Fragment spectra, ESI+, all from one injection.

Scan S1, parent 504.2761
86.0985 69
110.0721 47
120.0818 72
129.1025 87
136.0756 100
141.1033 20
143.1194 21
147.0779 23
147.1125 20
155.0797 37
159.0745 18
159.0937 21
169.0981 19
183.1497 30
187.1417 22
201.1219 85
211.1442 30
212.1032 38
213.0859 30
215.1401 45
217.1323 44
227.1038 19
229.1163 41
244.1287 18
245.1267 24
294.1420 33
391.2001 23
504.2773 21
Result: By mass alone: 147.1125 C6H15N2O2+, 136.0756 C8H10NO+, 129.1025 C6H13N2O+. Retention time: 208 s.

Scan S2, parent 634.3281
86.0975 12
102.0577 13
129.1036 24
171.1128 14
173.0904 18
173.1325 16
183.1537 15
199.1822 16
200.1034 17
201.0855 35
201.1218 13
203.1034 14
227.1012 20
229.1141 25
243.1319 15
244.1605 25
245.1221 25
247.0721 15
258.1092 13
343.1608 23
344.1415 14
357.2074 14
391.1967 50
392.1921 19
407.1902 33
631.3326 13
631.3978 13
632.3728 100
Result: By mass alone: 173.1325 C13H17+, 171.1128 C8H15N2O2+. Retention time: 209 s.

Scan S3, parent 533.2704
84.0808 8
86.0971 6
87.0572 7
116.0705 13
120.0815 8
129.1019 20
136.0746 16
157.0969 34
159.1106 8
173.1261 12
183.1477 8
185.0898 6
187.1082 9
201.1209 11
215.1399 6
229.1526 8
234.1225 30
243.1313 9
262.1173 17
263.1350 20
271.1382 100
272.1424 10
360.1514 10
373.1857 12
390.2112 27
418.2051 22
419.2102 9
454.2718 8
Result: [M+H]+ of C25H36N6O7; a weak lead is CC(C)C(NC(=O)CN)C(=O)NC(CC(N)=O)C(=O)NC(Cc1ccccc1)C(=O)N1CCCC1C(=O)O or something close to it. Retention time: 209 s.
Annotated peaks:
  84.0808 C5H10N+
  86.0971 C5H12N+
  116.0705 C5H10NO2+
  120.0815 C8H10N+
  129.1019 C6H13N2O+
  136.0746 C8H10NO+
  157.0969 C7H13N2O2+
  187.1082 C8H15N2O3+
  263.1350 C9H19N4O5+
  360.1514 C13H22N5O7+
  373.1857 C19H25N4O4+
  390.2112 C16H30N4O7+•
Chance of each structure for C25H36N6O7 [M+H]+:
  CC(C)C(NC(=O)CN)C(=O)NC(CC(N)=O)C(=O)NC(Cc1ccccc1)C(=O)N1CCCC1C(=O)O (58%)
  other (42%)

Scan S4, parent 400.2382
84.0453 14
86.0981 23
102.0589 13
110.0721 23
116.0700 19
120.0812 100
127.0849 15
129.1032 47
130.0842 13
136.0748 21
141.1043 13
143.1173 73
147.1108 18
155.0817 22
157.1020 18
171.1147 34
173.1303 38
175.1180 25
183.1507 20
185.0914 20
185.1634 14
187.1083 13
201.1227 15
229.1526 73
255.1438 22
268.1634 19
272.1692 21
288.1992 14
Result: By mass alone: 155.0817 C7H11N2O2+, 120.0812 C8H10N+, 116.0700 C5H10NO2+. Retention time: 210 s.

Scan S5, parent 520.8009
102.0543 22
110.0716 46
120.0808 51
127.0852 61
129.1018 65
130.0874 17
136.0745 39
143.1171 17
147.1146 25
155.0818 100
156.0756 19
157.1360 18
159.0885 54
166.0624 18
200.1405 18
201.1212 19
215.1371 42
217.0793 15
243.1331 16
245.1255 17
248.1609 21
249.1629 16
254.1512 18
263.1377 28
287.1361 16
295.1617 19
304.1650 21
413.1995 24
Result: By mass alone: 120.0808 C8H10N+, 102.0543 C4H8NO2+. Retention time: 210 s.

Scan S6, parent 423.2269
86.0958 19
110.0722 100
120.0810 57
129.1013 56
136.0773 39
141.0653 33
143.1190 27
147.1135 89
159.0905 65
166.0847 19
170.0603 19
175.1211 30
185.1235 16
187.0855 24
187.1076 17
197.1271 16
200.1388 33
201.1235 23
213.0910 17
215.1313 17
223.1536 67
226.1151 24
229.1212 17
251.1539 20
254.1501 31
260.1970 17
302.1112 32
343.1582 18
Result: By mass alone: 141.0653 C6H9N2O2+, 120.0810 C8H10N+, 86.0958 C5H12N+. Retention time: 210 s.

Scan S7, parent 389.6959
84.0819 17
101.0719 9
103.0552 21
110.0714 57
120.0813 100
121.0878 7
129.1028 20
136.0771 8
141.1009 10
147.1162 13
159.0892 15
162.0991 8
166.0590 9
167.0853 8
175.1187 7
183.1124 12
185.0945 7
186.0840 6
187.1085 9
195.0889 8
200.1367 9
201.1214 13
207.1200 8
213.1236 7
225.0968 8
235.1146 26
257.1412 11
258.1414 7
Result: By mass alone: 147.1162 C11H15+, 129.1028 C6H13N2O+, 120.0813 C8H10N+. Retention time: 210 s.

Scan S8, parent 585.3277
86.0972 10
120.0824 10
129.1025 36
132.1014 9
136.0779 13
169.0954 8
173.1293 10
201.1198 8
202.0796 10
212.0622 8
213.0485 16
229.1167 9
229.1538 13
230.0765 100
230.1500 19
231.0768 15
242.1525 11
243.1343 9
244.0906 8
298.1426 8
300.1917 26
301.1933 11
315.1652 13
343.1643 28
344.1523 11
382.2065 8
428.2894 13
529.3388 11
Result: By mass alone: 129.1025 C6H13N2O+. Retention time: 211 s.

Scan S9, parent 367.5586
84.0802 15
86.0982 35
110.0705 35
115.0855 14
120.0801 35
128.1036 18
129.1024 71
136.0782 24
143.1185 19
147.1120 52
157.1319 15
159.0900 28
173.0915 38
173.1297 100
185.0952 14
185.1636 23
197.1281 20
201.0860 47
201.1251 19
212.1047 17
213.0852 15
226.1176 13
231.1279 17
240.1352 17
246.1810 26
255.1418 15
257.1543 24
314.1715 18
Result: By mass alone: 147.1120 C6H15N2O2+, 129.1024 C6H13N2O+, 120.0801 C8H10N+, 110.0705 C5H8N3+, 84.0802 C5H10N+. Retention time: 211 s.

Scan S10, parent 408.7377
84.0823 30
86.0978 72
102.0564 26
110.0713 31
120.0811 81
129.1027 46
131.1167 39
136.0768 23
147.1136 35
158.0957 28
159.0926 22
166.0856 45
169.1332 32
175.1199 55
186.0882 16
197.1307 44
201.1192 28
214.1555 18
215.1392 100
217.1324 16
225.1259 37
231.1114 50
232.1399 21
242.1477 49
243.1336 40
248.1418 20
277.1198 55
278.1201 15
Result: By mass alone: 158.0957 C11H12N+, 129.1027 C6H13N2O+, 120.0811 C8H10N+. Retention time: 212 s.

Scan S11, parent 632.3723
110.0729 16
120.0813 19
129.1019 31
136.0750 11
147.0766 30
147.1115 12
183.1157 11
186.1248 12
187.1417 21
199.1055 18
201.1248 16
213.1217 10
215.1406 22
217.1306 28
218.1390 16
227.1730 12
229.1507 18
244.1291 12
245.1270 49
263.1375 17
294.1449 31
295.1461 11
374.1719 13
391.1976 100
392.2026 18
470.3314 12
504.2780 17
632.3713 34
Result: Tentative composition C31H50N7O7+. Retention time: 213 s.
Annotated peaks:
  120.0813 C8H10N+
  129.1019 C6H13N2O+
  136.0750 C8H10NO+
  147.0766 C5H11N2O3+
  183.1157 C14H15+
  199.1055 C7H13N5O2+•
  213.1217 C8H15N5O2+•
  215.1406 C13H17N3+•
  245.1270 C12H15N5O+•
  391.1976 C19H27N4O5+
  632.3713 C31H50N7O7+ (precursor)
Chance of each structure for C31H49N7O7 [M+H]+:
  CCC(C)C(N)C(=O)NC(CCCCN)C(=O)N1CCCC1C(=O)NC(Cc1ccccc1)C(=O)NC(CCC(N)=O)C(=O)O (in silico) (12%)
  other (88%)

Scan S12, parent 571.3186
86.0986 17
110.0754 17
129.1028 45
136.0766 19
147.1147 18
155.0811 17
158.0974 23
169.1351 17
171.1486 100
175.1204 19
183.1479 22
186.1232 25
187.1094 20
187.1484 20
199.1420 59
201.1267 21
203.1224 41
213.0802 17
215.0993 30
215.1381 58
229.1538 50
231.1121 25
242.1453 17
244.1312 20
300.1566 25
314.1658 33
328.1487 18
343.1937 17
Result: By mass alone: 129.1028 C6H13N2O+. Retention time: 213 s.

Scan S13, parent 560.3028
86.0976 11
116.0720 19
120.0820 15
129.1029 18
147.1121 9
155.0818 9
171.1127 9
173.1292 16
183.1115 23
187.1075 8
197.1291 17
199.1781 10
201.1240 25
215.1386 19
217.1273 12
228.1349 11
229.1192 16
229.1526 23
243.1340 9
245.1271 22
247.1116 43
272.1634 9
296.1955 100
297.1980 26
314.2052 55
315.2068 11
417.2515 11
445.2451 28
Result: By mass alone: 171.1127 C8H15N2O2+, 147.1121 C6H15N2O2+. Retention time: 213 s.

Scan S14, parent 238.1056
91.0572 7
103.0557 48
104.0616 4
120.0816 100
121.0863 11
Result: Tentative composition C12H16NO4+. The call may need more than this one scan. Retention time: 213 s.
Annotated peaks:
  120.0816 C8H10N+

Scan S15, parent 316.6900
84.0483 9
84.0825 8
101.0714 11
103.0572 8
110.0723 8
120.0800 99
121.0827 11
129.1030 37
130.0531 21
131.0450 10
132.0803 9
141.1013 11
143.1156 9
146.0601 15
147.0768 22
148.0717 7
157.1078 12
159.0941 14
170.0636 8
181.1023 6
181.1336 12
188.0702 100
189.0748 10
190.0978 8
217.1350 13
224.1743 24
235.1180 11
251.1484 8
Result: By mass alone: 101.0714 C4H9N2O+. Retention time: 214 s.

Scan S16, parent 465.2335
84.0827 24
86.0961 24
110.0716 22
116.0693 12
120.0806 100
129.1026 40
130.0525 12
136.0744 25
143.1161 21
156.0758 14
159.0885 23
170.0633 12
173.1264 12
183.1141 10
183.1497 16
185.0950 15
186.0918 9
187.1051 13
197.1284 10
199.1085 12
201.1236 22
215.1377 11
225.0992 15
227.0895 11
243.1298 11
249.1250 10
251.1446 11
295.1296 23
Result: By mass alone: 156.0758 C6H10N3O2+, 129.1026 C6H13N2O+, 120.0806 C8H10N+, 86.0961 C5H12N+. Retention time: 214 s.

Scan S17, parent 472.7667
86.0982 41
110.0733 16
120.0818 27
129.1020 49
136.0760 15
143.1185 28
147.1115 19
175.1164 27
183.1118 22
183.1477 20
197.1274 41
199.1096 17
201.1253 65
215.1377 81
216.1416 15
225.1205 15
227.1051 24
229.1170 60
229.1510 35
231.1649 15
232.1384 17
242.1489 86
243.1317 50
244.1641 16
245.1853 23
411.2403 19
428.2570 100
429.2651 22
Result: By mass alone: 143.1185 C7H15N2O+, 136.0760 C8H10NO+, 129.1020 C6H13N2O+. Retention time: 215 s.

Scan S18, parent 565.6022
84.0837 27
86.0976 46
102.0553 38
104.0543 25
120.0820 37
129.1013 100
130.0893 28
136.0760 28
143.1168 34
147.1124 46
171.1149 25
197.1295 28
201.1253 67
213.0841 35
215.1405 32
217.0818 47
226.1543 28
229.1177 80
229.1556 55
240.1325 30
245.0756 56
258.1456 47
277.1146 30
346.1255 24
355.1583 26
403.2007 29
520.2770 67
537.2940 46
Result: By mass alone: 147.1124 C6H15N2O2+, 136.0760 C8H10NO+, 102.0553 C4H8NO2+. Retention time: 215 s.

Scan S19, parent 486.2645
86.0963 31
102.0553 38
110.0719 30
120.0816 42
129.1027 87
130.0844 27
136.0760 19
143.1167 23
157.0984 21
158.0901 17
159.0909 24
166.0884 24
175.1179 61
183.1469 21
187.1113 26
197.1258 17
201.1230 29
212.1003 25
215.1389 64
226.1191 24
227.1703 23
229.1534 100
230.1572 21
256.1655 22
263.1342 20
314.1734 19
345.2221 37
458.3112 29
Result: By mass alone: 159.0909 C10H11N2+, 136.0760 C8H10NO+, 129.1027 C6H13N2O+, 102.0553 C4H8NO2+, 86.0963 C5H12N+. Retention time: 215 s.

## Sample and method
Sample origin: Mus musculus
MS platform: maXis 4G
Preparation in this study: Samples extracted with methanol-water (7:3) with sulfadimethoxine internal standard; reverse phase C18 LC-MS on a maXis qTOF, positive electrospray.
Treatment: vehicle
Material: jejunum
Extract: methanol-water (7:3)
Study: Bile acids gavage experiment
